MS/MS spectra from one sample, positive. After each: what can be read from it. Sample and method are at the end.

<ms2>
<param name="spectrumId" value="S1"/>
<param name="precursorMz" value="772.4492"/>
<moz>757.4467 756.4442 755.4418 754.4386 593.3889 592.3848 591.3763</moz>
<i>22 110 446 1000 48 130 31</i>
<assignment>"" "" "" "C39H64NO13+ loss of H2O" "" "C33H54NO8+" ""</assignment>
</ms2>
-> Likely formula C39H65NO14 ([M+H]+, ion C39H66NO14+). Retention 3.8 min.

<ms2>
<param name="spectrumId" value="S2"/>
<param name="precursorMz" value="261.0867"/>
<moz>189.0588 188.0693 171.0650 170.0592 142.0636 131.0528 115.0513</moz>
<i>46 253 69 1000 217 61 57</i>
<assignment>"" "C11H10NO2+ loss of C2H3NO2" "" "C11H8NO+ loss of C2H5NO3" "C10H8N+" "" ""</assignment>
</ms2>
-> [M+H]+ of C13H12N2O4; best candidate, uncertain: O=C(O)C1Cc2c([nH]c3ccccc23)C(C(=O)O)N1. Retention 1.5 min.
Possible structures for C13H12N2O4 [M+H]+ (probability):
  O=C(O)C1Cc2c([nH]c3ccccc23)C(C(=O)O)N1: 0.59
  none of these: 0.41

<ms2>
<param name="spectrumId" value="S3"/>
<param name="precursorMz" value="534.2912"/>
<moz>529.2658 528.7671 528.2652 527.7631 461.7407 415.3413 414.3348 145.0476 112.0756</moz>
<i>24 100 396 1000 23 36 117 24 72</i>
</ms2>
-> Ion formula probably C25H44NO11+. Some main peaks are unassigned, so the spectrum may be mixed. Retention 4.0 min.

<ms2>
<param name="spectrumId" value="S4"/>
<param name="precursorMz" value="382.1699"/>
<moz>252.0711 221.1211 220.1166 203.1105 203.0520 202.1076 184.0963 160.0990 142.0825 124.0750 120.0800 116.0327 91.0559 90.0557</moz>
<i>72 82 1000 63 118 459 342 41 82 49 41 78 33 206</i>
<assignment>"C8H14NO8+" "" "C9H18NO5+" "" "" "C9H16NO4+" "C9H14NO3+" "" "" "C7H10NO+" "C8H10N+" "C4H6NO3+" "" "C3H8NO2+"</assignment>
</ms2>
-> Tentatively CC(C)(COC1OC(CO)C(O)C(O)C1O)C(O)C(=O)NCCC(=O)O or a related isomer (C15H27NO10, [M+H]+). Class: Fatty Acyls. Retention 0.7 min.
Possible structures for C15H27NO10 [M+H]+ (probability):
  CC(C)(COC1OC(CO)C(O)C(O)C1O)C(O)C(=O)NCCC(=O)O: 0.24
  none of these: 0.76

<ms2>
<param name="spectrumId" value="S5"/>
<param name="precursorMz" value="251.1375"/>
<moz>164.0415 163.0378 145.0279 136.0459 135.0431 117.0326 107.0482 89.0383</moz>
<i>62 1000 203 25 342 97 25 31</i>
<assignment>"" "C9H7O3+ caffeoyl acylium" "" "" "C8H7O2+ (*C=Cc1ccc(O)c(O)c1)" "C8H5O+" "" ""</assignment>
</ms2>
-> Likely Caffeoyl putrescin, NCCCCNC(=O)C=Cc1ccc(O)c(O)c1 (C13H18N2O3, [M+H]+). Class: Cinnamic acids and derivatives. Retention 0.7 min.
Possible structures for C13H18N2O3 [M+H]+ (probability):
  Caffeoyl putrescin, NCCCCNC(=O)C=Cc1ccc(O)c(O)c1: 0.88
  none of these: 0.12

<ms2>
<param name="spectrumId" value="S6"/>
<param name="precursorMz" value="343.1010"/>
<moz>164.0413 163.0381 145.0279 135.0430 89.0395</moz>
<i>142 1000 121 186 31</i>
<assignment>"" "C9H7O3+" "C9H5O2+" "C8H7O2+" ""</assignment>
</ms2>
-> Tentatively Caffeic acid hexoside, O=C(C=Cc1ccc(O)c(O)c1)OC1OC(CO)C(O)C(O)C1O or a related isomer (C15H18O9, [M+H]+). Class: Cinnamic acids and derivatives. Retention 1.8 min.
Possible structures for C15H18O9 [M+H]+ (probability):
  Caffeic acid hexoside, O=C(C=Cc1ccc(O)c(O)c1)OC1OC(CO)C(O)C(O)C1O: 0.51
  Caffeic acid 3-glucoside, O=C(O)C=Cc1ccc(O)c(OC2OC(CO)C(O)C(O)C2O)c1: 0.04
  none of these: 0.45

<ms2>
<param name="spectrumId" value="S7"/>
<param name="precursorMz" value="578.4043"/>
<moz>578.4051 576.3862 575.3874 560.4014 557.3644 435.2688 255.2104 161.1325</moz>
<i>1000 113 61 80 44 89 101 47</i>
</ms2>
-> Ion formula probably C33H56NO7+. Retention 4.3 min.

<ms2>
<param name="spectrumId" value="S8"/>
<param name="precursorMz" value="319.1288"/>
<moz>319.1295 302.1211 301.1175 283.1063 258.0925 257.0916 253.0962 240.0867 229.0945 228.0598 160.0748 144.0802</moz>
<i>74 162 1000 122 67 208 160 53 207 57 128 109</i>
<assignment>"C16H19N2O5+ precursor" "" "C16H17N2O4+ loss of H2O" "C16H15N2O3+ loss of 2 H2O" "" "C14H13N2O3+ loss of C2H6O2" "C15H13N2O2+ loss of CH6O3" "C11H14NO5+ loss of C5H5N" "C13H13N2O2+ loss of C3H6O3" "" "C10H10NO+" "C10H10N+"</assignment>
</ms2>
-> Likely formula C16H18N2O5 ([M+H]+, ion C16H19N2O5+). Retention 1.2 min.

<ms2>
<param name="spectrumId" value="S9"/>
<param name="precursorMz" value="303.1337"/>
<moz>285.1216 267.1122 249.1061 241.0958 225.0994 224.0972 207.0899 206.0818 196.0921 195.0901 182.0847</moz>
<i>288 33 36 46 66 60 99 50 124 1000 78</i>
<assignment>"C16H17N2O3+ loss of H2O" "" "" "C14H13N2O2+ loss of C2H6O2" "C14H13N2O+ loss of C2H6O3" "" "C14H11N2+ loss of C2H8O4" "C11H12NO3+ loss of C5H7NO" "" "C13H11N2+" ""</assignment>
</ms2>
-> [M+H]+ of C16H18N2O4; best candidate, uncertain: Aspergillspin B, OCC(O)C(O)CC(O)c1nccc2c1[nH]c1ccccc12. Class: Harmala alkaloids. Retention 2.3 min.
Possible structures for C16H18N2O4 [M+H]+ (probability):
  Aspergillspin B, OCC(O)C(O)CC(O)c1nccc2c1[nH]c1ccccc12: 0.63
  none of these: 0.37

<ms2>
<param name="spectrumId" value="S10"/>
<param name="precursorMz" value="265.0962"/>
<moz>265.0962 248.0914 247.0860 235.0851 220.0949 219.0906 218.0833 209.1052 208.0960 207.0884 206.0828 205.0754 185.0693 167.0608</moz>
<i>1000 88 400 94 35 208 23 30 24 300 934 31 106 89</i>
<assignment>"C16H13N2O2+ precursor" "" "C16H11N2O+ loss of H2O" "C15H11N2O+ loss of CH2O" "" "C15H11N2+ loss of CH2O2" "" "" "" "" "" "" "C11H9N2O+ loss of C5H4O" "C11H7N2+ (*c1nccc2c1[nH]c1ccccc12)"</assignment>
</ms2>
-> Likely Perlolyrine, OCc1ccc(-c2nccc3c2[nH]c2ccccc23)o1 (C16H12N2O2, [M+H]+). Retention 3.9 min.
Possible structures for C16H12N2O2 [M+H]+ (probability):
  Perlolyrine, OCc1ccc(-c2nccc3c2[nH]c2ccccc23)o1: 0.74
  none of these: 0.26

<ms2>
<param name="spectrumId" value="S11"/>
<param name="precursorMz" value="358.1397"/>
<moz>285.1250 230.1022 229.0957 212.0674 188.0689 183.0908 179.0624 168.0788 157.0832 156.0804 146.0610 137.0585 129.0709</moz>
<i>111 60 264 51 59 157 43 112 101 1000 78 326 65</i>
<assignment>"" "C10H16NO5+" "C13H13N2O2+" "" "C11H10NO2+" "C12H11N2+" "" "C12H10N+" "" "C11H10N+" "" "C8H9O2+" ""</assignment>
</ms2>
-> Ion formula probably C18H20N3O5+. Retention 2.4 min.

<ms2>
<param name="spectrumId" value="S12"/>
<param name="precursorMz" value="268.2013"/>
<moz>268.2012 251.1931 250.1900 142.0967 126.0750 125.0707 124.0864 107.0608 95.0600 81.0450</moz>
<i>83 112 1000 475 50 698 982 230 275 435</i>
<assignment>"C14H26N3O2+ precursor" "" "C14H24N3O+ loss of H2O" "C6H12N3O+" "" "C6H9N2O+" "C6H10N3+" "C6H7N2+" "C5H7N2+" "C4H5N2+"</assignment>
</ms2>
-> [M+H]+ of C14H25N3O2; best candidate, uncertain: CCCCCCCC(=O)NC(CO)Cc1cnc[nH]1. Class: Fatty Acyls. Retention 3.8 min.
Possible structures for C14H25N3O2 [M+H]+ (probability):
  CCCCCCCC(=O)NC(CO)Cc1cnc[nH]1: 0.64
  none of these: 0.36

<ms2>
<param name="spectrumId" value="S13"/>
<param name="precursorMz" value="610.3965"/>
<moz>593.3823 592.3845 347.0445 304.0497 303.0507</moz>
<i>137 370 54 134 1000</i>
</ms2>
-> The ion is C33H56NO9+. A better scan would help confirm this. Retention 3.6 min.

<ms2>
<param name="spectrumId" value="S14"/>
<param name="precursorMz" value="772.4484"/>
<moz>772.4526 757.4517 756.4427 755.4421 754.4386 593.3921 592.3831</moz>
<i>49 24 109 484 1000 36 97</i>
<assignment>"C39H66NO14+ precursor" "" "" "" "C39H64NO13+ loss of H2O" "" "C33H54NO8+"</assignment>
</ms2>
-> Likely formula C39H65NO14 ([M+H]+, ion C39H66NO14+). Retention 3.6 min.

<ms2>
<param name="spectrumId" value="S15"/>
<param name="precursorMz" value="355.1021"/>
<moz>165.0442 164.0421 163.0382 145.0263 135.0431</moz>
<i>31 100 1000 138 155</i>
<assignment>"" "" "C9H7O3+ caffeoyl acylium" "C9H5O2+" "C8H7O2+ (*C=Cc1ccc(O)c(O)c1)"</assignment>
</ms2>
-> Likely Chlorogenic Acid, O=C(C=Cc1ccc(O)c(O)c1)OC1CC(O)(C(=O)O)CC(O)C1O (C16H18O9, [M+H]+). Class: Cinnamic acids and derivatives. Retention 2.1 min.
Possible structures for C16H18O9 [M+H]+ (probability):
  Chlorogenic Acid, O=C(C=Cc1ccc(O)c(O)c1)OC1CC(O)(C(=O)O)CC(O)C1O: 0.73
  Cryptochlorogenic acid, O=C(C=Cc1ccc(O)c(O)c1)OC1C(O)CC(O)(C(=O)O)CC1O: 0.04
  none of these: 0.23

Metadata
Source given for the study: food metagenome
Acquired on: maXis
Run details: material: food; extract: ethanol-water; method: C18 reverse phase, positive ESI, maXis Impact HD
Project: GFOP - Food - Plate1-26;28
Tags: Food, Global FoodOmics, GFOP, Beverage
Repository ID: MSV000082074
